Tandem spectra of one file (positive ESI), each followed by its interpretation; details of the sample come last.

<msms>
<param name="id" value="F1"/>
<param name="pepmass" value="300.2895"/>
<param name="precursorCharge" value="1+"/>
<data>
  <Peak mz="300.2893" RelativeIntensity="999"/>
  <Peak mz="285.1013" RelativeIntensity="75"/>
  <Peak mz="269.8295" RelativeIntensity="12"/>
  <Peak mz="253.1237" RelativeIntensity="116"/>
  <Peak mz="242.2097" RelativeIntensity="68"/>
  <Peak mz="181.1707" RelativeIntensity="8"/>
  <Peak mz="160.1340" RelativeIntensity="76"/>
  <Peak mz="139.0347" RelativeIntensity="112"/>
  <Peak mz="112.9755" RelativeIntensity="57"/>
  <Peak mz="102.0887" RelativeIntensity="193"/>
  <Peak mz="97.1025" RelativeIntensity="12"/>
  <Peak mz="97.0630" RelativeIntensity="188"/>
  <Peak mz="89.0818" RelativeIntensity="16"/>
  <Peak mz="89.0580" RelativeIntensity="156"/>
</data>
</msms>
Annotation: C18H38NO2+; most likely C18H37NO2 as [M+H]+. No structure assigned. Retention 939 s.

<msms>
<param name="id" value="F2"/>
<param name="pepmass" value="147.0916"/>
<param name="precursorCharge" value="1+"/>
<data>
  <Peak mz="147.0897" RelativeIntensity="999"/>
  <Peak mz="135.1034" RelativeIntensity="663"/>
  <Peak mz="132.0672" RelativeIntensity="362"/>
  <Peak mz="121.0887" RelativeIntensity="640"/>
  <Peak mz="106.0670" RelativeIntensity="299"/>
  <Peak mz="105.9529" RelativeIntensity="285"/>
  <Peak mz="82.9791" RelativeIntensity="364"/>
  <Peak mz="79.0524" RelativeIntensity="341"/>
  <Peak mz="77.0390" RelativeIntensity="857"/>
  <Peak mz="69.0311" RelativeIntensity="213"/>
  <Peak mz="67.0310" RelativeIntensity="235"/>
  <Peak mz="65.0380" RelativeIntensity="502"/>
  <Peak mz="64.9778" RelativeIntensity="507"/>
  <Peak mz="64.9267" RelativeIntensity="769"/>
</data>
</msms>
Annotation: Fragments with one fitting formula: 77.0390 C6H5+, 65.0380 C5H5+. Retention 943 s.

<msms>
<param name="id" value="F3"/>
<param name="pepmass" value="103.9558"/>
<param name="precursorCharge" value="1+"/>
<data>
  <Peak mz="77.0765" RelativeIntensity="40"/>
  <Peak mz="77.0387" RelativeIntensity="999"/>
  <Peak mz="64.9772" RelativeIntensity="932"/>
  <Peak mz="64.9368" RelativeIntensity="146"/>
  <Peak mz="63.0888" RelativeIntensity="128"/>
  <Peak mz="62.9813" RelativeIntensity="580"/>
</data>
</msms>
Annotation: Reads as inorganic or metal-containing ion. Retention 945 s.

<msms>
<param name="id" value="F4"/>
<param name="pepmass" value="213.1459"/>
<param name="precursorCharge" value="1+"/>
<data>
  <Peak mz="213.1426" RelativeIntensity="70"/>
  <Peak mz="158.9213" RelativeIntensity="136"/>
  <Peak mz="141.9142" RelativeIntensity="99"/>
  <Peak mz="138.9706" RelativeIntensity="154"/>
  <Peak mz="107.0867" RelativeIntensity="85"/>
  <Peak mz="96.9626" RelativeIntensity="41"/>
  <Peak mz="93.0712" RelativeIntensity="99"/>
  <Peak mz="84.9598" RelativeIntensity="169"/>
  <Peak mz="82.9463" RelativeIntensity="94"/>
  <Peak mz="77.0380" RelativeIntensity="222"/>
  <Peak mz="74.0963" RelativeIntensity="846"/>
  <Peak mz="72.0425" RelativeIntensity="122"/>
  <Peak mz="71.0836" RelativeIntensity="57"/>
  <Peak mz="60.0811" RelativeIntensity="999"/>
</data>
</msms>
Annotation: Fragments with one fitting formula: 74.0963 C4H12N+, 60.0811 C3H10N+. Retention 945 s.

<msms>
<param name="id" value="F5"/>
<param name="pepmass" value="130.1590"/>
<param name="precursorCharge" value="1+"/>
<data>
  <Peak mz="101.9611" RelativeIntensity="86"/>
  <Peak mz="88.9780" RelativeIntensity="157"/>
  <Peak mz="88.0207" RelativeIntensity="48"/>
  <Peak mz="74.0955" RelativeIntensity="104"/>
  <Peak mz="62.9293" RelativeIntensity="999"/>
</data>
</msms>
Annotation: Tentative composition C8H20N+. Some main peaks are unassigned, so the spectrum may be mixed. Retention 945 s.

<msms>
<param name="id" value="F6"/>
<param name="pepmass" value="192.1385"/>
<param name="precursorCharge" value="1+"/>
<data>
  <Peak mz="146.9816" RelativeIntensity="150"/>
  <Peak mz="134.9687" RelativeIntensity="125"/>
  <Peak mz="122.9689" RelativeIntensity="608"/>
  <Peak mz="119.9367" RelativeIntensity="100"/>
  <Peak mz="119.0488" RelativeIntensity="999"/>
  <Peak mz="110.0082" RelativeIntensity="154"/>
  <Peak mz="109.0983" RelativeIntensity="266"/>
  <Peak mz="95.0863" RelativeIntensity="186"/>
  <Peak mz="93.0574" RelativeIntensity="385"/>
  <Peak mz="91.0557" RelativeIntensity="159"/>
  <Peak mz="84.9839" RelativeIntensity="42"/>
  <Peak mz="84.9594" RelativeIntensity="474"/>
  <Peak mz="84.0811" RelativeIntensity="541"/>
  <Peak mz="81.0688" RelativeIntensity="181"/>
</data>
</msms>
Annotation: C12H18NO+; most likely C12H17NO as [M+H]+. No structure assigned. Retention 945 s.

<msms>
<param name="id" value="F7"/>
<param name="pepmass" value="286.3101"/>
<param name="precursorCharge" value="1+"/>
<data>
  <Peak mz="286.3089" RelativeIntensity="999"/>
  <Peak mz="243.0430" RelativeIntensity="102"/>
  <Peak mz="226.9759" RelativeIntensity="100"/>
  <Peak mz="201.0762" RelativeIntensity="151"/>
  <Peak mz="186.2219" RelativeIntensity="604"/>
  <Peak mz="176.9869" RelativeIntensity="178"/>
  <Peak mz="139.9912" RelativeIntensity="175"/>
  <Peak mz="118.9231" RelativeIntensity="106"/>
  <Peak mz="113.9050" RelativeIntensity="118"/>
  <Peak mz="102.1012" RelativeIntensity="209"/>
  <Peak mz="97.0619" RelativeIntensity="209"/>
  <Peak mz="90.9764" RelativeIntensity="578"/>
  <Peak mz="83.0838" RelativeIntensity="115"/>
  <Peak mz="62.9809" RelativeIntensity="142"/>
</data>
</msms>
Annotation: Tentative composition C18H40NO+. Some main peaks are unassigned, so the spectrum may be mixed. Retention 948 s.

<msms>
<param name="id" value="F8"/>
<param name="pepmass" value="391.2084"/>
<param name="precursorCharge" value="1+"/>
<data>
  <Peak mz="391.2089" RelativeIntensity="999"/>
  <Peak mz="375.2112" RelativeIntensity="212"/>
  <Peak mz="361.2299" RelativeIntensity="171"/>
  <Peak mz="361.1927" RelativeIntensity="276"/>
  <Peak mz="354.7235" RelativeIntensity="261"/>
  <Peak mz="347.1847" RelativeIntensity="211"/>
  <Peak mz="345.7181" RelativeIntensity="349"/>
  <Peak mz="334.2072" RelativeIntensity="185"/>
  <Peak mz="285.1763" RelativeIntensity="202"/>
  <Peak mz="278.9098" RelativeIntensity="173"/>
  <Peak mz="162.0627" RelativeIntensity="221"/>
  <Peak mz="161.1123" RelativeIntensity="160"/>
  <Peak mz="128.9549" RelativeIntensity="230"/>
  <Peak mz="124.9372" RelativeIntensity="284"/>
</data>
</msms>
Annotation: Tentative composition C20H32NaO6+. Some main peaks are unassigned, so the spectrum may be mixed. Retention 948 s.

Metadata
Source: Homo sapiens
MS platform: 6540 Q-TOF LC/MS
Study design: Human MAIT cells from healthy donors were stimulated for 16 h with cytokines (IL-12/IL-18), anti-CD3/CD28 antibodies or both, and compared with unstimulated cells. The study asks how TCR-dependent and TCR-independent stimulation change the intracellular metabolome.
Material: MAIT cells (CD161+ TCR Va7.2+), intracellular extract
Time: 16 h
Treatment: unstimulated control
Project: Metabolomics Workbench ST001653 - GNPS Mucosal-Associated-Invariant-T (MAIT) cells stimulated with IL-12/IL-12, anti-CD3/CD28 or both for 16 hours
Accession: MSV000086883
